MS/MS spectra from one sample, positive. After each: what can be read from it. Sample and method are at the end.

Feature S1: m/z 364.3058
* 89.0602 ... 9999
* 133.0857 ... 3842
* 195.1255 ... 2439
* 341.2422 ... 2136
* 149.0253 ... 1847
* 85.1024 ... 1846 <C6H13+>
* 151.0984 ... 1293 <C6H15O4+>
* 200.2396 ... 1158 <C13H30N+ (C6H12O5 lost)>
* 87.0449 ... 973 <C4H7O2+>
* 107.0713 ... 831 <C4H11O3+>
Annotation: Best ion formula, uncertain: C19H42NO5+. Estimated probability 0.81. Retention 419 s.

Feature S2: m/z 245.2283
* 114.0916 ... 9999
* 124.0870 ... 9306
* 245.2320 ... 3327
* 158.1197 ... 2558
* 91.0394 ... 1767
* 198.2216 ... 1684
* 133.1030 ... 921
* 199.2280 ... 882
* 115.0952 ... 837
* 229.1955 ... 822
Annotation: Best ion formula, uncertain: C18H29+. This ion alone may not settle the call. Much of the strong signal is not assigned to this ion. Retention 425 s.

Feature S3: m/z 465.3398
* 89.0601 ... 9999 <C4H9O2+>
* 133.0860 ... 4790 <C6H13O3+>
* 85.1025 ... 2129 <C6H13+>
* 177.1141 ... 856 <C8H17O4+>
* 155.0712 ... 760 <C8H11O3+>
* 90.0645 ... 368
* 283.1793 ... 342
* 217.1091 ... 327
* 429.4006 ... 265
* 443.1741 ... 227
Annotation: Best ion formula, uncertain: C24H49O8+. Estimated probability 0.58. Retention 432 s.

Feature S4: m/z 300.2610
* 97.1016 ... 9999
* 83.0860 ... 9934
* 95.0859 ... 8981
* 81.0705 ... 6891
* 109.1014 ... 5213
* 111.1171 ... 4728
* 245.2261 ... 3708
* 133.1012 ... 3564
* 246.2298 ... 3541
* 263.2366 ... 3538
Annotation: Likely formula C18H34O3 ([M+H]+, ion C18H35O3+). What was isolated is the M+1 isotope of that ion. Estimated probability 0.74. Retention 436 s.

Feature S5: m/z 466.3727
* 89.0602 ... 9999
* 133.0861 ... 5717
* 227.2037 ... 2396
* 85.1025 ... 2220 <C6H13+>
* 239.1521 ... 2064
* 177.1141 ... 1160
* 140.0692 ... 827
* 393.3264 ... 705
* 283.1778 ... 610 <C12H27O7+ (C12H25N lost)>
* 94.9731 ... 536
Annotation: Best ion formula, uncertain: C24H52NO7+. This spectrum alone may not be enough to confirm it. Estimated probability 0.53. Retention 436 s.

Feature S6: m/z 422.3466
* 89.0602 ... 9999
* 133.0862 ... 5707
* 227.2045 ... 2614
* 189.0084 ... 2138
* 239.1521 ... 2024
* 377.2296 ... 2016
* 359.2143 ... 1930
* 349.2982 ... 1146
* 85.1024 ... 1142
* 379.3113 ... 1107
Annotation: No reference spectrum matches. Ranked ion formulas (unconfirmed): C22H48NO6+ (score 0.24, explains 51%). Low-mass fragments fit 89.0602 C4H9O2+, 85.1024 C6H13+. Often a marker: 89.0602 (polyethylene glycol unit); isomers are possible. Retention 440 s.

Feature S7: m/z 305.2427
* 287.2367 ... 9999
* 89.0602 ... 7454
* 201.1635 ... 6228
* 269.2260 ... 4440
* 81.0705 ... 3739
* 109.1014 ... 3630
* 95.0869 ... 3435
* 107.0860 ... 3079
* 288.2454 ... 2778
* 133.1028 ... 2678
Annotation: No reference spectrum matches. No confident formula. Low-mass fragments fit 109.1014 C8H13+, 95.0869 C7H11+, 89.0602 C4H9O2+, 81.0705 C6H9+. Often a marker: 89.0602 (polyethylene glycol unit); isomers are possible. Retention 445 s.

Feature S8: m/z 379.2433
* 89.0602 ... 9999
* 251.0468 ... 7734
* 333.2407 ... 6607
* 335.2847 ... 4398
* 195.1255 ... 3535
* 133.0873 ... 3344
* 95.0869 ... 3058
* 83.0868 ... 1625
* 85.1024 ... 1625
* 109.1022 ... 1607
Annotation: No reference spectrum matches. No confident formula. Neutral losses: CH2O2 to 333.2407. Low-mass fragments fit 109.1022 C8H13+, 95.0869 C7H11+, 89.0602 C4H9O2+, 85.1024 C6H13+, 83.0868 C6H11+. Often a marker: 89.0602 (polyethylene glycol unit); isomers are possible. Retention 448 s.

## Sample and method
Sample origin: Homo sapiens
Mass spectrometer: Q Exactive
Study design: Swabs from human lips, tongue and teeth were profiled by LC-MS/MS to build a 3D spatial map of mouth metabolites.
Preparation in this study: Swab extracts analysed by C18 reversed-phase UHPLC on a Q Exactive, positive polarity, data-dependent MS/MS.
Material: mouth swab
Method: C18 RP-UHPLC, Q Exactive, positive mode
Data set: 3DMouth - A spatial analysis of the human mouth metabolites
